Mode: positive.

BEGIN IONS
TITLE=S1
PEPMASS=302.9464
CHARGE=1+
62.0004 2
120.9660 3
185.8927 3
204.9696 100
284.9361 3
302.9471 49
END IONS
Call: Likely inorganic or metal-containing ion. Observed at 8.8 min. Collision energy 35.

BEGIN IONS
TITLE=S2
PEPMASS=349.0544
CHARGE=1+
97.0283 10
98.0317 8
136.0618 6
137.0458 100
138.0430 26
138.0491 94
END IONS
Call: Tentatively Inosine-5'-monophosphate, O=c1nc[nH]c2c1ncn2C1OC(COP(=O)(O)O)C(O)C1O or a related isomer (C10H13N4O8P, [M+H]+). Observed at 8.7 min. Collision energy 35.
Chance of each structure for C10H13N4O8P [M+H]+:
- Inosine-5'-monophosphate, O=c1nc[nH]c2c1ncn2C1OC(COP(=O)(O)O)C(O)C1O 0.30
- Inosine 2'-phosphate, O=c1nc[nH]c2c1ncn2C1OC(CO)C(O)C1OP(=O)(O)O 0.05
- inosine 3'-monophosphate, O=P(O)(O)OC1C(CO)OC(n2cnc3c(O)ncnc32)C1O 0.03
- O=P(O)(O)OCC1OC(Oc2ncnc3nc[nH]c23)C(O)C1O 0.03
- not listed 0.59

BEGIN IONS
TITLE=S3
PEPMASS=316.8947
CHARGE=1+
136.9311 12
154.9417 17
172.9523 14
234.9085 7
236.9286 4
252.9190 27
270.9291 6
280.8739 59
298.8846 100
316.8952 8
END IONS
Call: Likely inorganic or metal-containing ion. Observed at 8.8 min. Collision energy 35.

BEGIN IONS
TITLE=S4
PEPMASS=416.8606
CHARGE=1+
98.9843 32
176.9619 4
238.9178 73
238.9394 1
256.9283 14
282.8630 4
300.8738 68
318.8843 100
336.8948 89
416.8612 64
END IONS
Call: Likely inorganic or metal-containing ion. Observed at 8.8 min. Collision energy 35.

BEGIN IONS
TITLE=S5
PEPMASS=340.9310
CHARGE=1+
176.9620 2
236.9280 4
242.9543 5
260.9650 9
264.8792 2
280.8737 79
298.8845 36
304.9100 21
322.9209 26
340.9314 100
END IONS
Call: Likely inorganic or metal-containing ion. Observed at 8.8 min. Collision energy 35.

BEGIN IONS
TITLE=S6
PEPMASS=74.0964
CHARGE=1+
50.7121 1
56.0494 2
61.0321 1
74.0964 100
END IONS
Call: Ion formula C4H12N+; adduct and structure open. This scan alone may not settle the call. Observed at 8.6 min. Collision energy 35.

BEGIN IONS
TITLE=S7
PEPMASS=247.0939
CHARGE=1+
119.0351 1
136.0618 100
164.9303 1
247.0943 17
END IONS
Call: Ion formula C10H11N6O2+; adduct and structure open. This scan alone may not settle the call. Observed at 8.6 min. Collision energy 35.
Chance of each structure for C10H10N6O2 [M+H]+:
- Nc1ncnc2c1ncn2C1CCC(=O)NC1=O (in silico) 0.08
- O=C1CCC(C(=O)Nc2ncnc3nc[nH]c23)N1 (in silico) 0.04
- not listed 0.88

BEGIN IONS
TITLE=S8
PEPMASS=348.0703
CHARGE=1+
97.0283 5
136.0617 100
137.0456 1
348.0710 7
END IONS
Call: Tentatively adenosine 5'-monophosphate, Nc1ncnc2c1ncn2C1OC(COP(=O)(O)O)C(O)C1O or a related isomer (C10H14N5O7P, [M+H]+). Observed at 8.7 min. Collision energy 35.
Chance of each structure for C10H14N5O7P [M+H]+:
- adenosine 5'-monophosphate, Nc1ncnc2c1ncn2C1OC(COP(=O)(O)O)C(O)C1O 0.43
- 2'-Adenylic acid, Nc1ncnc2c1ncn2C1OC(CO)C(O)C1OP(=O)(O)O 0.05
- Alpha-adenosine monophosphate, Nc1ncnc2ncn(C3OC(COP(=O)(O)O)C(O)C3O)c12 0.03
- not listed 0.49

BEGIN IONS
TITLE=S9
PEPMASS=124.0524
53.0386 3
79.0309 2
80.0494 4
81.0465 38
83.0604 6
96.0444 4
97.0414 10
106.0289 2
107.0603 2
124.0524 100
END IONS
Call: Mass differences fit HNCO to 81.0465. Small ions: 96.0444 C5H6NO+, 80.0494 C5H6N+, 53.0386 C4H5+. The spectrum may be mixed. Observed at 8.9 min. Collision energy 35.

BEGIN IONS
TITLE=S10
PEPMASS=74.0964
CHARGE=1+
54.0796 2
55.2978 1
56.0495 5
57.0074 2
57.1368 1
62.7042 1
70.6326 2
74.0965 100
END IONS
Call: Best ion formula, uncertain: C4H12N+. Possibly formed in the source. Observed at 8.9 min. Collision energy 35.

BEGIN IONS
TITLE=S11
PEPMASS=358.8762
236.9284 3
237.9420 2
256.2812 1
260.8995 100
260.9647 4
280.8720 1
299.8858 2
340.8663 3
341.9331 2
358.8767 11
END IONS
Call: Likely inorganic or metal-containing ion. Observed at 8.8 min. Collision energy 35.

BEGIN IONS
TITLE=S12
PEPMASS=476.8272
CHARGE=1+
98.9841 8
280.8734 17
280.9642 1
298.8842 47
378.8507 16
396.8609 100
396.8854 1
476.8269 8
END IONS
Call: Likely inorganic or metal-containing ion. Observed at 8.8 min. Collision energy 35.

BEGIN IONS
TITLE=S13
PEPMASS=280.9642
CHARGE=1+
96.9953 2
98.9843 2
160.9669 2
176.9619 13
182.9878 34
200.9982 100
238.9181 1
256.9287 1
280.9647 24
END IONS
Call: Mass differences fit HPO3 to 200.9982, H3PO4 to 182.9878. Candidate ion formulas, none certain: C4H11O8P2S+ 0.14. Observed at 8.8 min. Collision energy 35.

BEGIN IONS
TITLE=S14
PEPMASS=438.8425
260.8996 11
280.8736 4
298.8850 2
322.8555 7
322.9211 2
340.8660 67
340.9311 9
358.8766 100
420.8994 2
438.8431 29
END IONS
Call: Likely inorganic or metal-containing ion. Observed at 8.8 min. Collision energy 35.

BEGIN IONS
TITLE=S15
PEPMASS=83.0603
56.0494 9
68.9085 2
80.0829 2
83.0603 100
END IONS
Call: Mass differences fit HCN to 56.0494. Likely formula C4H6N2 ([M+H]+, ion C4H7N2+). Observed at 8.8 min. Collision energy 35.
Chance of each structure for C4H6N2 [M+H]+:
- Fomepizole, Cc1cn[nH]c1 0.41
- 1-Methylimidazole, Cn1ccnc1 0.12
- 4-methylimidazole, Cc1cnc[nH]1 0.04
- not listed 0.43

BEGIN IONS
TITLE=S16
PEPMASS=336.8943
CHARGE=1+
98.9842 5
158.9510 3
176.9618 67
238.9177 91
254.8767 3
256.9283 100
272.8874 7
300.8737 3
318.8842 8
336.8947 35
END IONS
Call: Likely inorganic or metal-containing ion. Observed at 8.8 min. Collision energy 35.

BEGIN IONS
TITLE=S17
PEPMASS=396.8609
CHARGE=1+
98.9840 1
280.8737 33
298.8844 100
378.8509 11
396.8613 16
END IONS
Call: Likely inorganic or metal-containing ion. Observed at 8.8 min. Collision energy 35.

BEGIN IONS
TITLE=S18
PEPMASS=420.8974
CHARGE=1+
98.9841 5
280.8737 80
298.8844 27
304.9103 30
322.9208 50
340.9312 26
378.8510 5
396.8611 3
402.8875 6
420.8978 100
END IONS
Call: Likely inorganic or metal-containing ion. Observed at 8.8 min. Collision energy 35.

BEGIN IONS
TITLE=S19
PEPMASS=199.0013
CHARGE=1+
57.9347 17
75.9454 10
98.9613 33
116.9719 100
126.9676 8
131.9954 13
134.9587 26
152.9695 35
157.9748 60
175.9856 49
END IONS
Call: Likely inorganic or metal-containing ion. Observed at 8.7 min. Collision energy 35.

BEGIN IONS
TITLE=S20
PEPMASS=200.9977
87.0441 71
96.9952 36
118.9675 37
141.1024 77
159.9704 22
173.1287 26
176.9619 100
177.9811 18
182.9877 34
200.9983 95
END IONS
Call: Likely inorganic or metal-containing ion. Observed at 8.8 min. Collision energy 35.

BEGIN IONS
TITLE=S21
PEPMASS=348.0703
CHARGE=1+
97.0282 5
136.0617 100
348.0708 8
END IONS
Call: Tentatively adenosine 5'-monophosphate, Nc1ncnc2c1ncn2C1OC(COP(=O)(O)O)C(O)C1O or a related isomer (C10H14N5O7P, [M+H]+). This scan alone may not settle the call. Observed at 8.6 min. Collision energy 35.
Chance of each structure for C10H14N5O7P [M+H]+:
- adenosine 5'-monophosphate, Nc1ncnc2c1ncn2C1OC(COP(=O)(O)O)C(O)C1O 0.39
- 2'-Adenylic acid, Nc1ncnc2c1ncn2C1OC(CO)C(O)C1OP(=O)(O)O 0.04
- Alpha-adenosine monophosphate, Nc1ncnc2ncn(C3OC(COP(=O)(O)O)C(O)C3O)c12 0.03
- not listed 0.54

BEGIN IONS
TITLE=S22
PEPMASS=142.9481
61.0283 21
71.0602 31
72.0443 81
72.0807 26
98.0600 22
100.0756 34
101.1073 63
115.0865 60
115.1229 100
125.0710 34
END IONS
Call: Unassigned. Observed at 8.7 min. Collision energy 35.

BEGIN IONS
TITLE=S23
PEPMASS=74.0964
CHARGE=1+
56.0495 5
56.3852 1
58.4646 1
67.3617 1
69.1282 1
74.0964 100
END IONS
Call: Ion formula C4H12N+; adduct and structure open. This scan alone may not settle the call. Observed at 8.8 min. Collision energy 35.

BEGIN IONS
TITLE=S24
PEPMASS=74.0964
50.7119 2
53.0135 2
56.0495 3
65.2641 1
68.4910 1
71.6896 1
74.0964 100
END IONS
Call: Best ion formula, uncertain: C4H12N+. This scan alone may not settle the call. Observed at 8.9 min. Collision energy 35.

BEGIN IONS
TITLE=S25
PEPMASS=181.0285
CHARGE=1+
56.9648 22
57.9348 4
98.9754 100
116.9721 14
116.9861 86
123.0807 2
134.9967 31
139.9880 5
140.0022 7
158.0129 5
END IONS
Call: Likely inorganic or metal-containing ion. Observed at 8.6 min. Collision energy 35.

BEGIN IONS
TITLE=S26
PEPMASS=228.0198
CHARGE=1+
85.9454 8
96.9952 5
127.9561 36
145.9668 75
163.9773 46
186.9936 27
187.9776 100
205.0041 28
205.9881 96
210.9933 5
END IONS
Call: Likely inorganic or metal-containing ion. Observed at 8.6 min. Collision energy 35.

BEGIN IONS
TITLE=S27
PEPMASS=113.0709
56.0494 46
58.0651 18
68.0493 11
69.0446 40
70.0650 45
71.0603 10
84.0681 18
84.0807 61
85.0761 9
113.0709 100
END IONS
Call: Mass differences fit HNCO to 70.0650. Ion formula C5H9N2O+; adduct and structure open. The spectrum may be mixed. Observed at 9.0 min. Collision energy 35.

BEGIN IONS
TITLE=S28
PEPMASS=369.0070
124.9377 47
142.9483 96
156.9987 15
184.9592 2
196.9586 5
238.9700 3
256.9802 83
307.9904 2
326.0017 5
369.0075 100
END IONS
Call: Likely inorganic or metal-containing ion. Observed at 8.6 min. Collision energy 35.

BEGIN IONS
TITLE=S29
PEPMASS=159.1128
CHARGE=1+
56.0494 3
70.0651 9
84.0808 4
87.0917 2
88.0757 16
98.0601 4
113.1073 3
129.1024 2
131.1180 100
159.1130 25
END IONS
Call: Mass differences fit CO to 131.1180. [M+H]+ of C7H14N2O2, probably 4-(2-hydroxyethyl)piperazine-1-carbaldehyde, O=CN1CCN(CCO)CC1. Likely class: Diazinanes. Observed at 8.9 min. Collision energy 35.
Chance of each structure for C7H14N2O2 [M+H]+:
- 4-(2-hydroxyethyl)piperazine-1-carbaldehyde, O=CN1CCN(CCO)CC1 0.74
- 1-(2-hydroxyethyl)-3-methylpiperazin-2-one, CC1NCCN(CCO)C1=O 0.03
- not listed 0.23

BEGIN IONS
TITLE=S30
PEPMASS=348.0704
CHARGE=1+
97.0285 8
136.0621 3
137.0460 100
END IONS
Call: [M+H]+ of C10H14N5O7P; probably adenosine 5'-monophosphate, Nc1ncnc2c1ncn2C1OC(COP(=O)(O)O)C(O)C1O or a near isomer. Likely class: Purine nucleotides. Observed at 8.7 min. Collision energy 35.
Chance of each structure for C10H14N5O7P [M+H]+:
- adenosine 5'-monophosphate, Nc1ncnc2c1ncn2C1OC(COP(=O)(O)O)C(O)C1O 0.20
- 2'-Adenylic acid, Nc1ncnc2c1ncn2C1OC(CO)C(O)C1OP(=O)(O)O 0.03
- 7-(5-O-phosphono-ribofuranosyl)-7H-purin-2-amine, N=c1nc2ncn(C3OC(COP(=O)(O)O)C(O)C3O)c2c[nH]1 0.03
- not listed 0.74

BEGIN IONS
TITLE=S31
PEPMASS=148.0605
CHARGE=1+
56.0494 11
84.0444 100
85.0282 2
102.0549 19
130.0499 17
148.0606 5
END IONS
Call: Mass differences fit H2O to 130.0499, CH2O2 to 102.0549, CH2O2 + H2O to 84.0444. Tentatively glutamic acid, NC(CCC(=O)O)C(=O)O (C5H9NO4, [M+H]+). Observed at 8.7 min. Collision energy 35.
Chance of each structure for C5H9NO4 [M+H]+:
- glutamic acid, NC(CCC(=O)O)C(=O)O 0.70
- not listed 0.30

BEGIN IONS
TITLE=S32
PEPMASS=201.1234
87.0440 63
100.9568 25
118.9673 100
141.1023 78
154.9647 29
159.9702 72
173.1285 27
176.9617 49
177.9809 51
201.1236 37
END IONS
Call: Mass differences fit C2H4O2 to 141.1023. Best ion formula, uncertain: C9H17N2O3+. Some main peaks are unassigned, so the spectrum may be mixed. The spectrum may be mixed. Observed at 8.9 min. Collision energy 35.

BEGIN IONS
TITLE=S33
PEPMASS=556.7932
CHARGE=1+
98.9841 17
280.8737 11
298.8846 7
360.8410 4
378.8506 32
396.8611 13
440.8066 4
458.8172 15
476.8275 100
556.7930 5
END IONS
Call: Likely inorganic or metal-containing ion. Observed at 8.8 min. Collision energy 35.

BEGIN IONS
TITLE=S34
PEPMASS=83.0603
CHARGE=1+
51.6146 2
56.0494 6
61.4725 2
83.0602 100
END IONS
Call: Mass differences fit HCN to 56.0494. Likely formula C4H6N2 ([M+H]+, ion C4H7N2+). This scan alone may not settle the call. Observed at 9.0 min. Collision energy 35.
Chance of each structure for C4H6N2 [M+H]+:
- Fomepizole, Cc1cn[nH]c1 0.37
- 1-Methylimidazole, Cn1ccnc1 0.13
- 4-methylimidazole, Cc1cnc[nH]1 0.04
- not listed 0.46

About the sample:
Species: Homo sapiens
MS platform: Thermo Orbitrap Fusion Lumos Tribrid
Method: HILIC positive mode
Material: pre-infusion CD19 CAR-T cells
Clinical group: leukemia
Run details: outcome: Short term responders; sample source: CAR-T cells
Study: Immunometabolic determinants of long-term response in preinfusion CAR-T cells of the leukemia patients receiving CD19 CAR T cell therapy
